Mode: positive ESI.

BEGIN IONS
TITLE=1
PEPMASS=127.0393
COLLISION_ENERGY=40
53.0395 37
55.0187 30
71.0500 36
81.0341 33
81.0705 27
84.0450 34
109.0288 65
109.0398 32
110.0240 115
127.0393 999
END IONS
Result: Mass differences fit H2O to 109.0288, C2H2O3 to 53.0395. Small ions: 109.0288 C6H5O2+, 81.0341 C5H5O+, 71.0500 C4H7O+, 55.0187 C3H3O+, 53.0395 C4H5+. The spectrum may be mixed. Observed at 13.2 min.

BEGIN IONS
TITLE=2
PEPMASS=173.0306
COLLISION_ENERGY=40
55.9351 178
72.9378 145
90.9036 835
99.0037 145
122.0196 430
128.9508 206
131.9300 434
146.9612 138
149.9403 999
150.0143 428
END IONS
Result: Reads as inorganic or metal-containing ion. Estimated probability 0.80. The spectrum may be mixed. Observed at 13.2 min.

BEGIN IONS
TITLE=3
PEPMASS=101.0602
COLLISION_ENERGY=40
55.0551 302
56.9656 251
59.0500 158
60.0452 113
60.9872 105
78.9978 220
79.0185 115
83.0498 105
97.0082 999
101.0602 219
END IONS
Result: Ion C5H9O2+, likely [M+H]+ of C5H8O2; structure open. Much of the strong signal is not assigned to this ion. The spectrum may be mixed. Observed at 13.2 min.

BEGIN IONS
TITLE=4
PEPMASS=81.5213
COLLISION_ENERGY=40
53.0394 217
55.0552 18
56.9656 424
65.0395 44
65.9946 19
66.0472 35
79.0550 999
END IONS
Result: Unassigned. The spectrum may be mixed. Observed at 13.2 min.

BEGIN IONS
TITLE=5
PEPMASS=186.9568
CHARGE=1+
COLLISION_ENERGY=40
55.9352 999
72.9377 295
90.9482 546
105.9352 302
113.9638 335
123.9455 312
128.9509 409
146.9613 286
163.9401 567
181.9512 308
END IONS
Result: Reads as inorganic or metal-containing ion. Estimated probability 0.80. Observed at 13.2 min.

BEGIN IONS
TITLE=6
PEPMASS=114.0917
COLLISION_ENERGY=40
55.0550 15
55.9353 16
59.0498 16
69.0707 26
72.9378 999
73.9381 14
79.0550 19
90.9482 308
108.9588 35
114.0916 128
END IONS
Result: Ion formula probably C6H12NO+. Much of the strong signal is not assigned to this ion. The spectrum may be mixed. Observed at 13.2 min.

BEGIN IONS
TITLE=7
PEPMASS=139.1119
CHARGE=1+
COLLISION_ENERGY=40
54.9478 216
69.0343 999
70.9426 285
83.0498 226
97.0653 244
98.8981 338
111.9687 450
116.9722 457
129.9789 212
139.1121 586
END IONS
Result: Ion C9H15O+, likely [M+H]+ of C9H14O; structure open. Much of the strong signal is not assigned to this ion. Observed at 13.2 min.

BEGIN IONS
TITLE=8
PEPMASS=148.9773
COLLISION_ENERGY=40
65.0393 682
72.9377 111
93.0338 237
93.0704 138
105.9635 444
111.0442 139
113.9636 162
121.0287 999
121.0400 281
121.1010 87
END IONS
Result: Unassigned. The spectrum may be mixed. Observed at 13.2 min.

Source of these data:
Sample origin: Mus musculus
Acquired on: ABI Sciex 5600 TripleTOF
Preparation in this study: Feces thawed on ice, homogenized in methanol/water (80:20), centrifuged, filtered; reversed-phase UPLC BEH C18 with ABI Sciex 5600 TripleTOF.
Study design: Ovariectomized mice were given irisin or saline, with sham-operated mice as controls, to test effects on bone repair and gut protection. Fecal metabolomics was run on mice.
Treatment: ovariectomy plus saline injection
Material: Feces
This injection: sample source: feces
Study: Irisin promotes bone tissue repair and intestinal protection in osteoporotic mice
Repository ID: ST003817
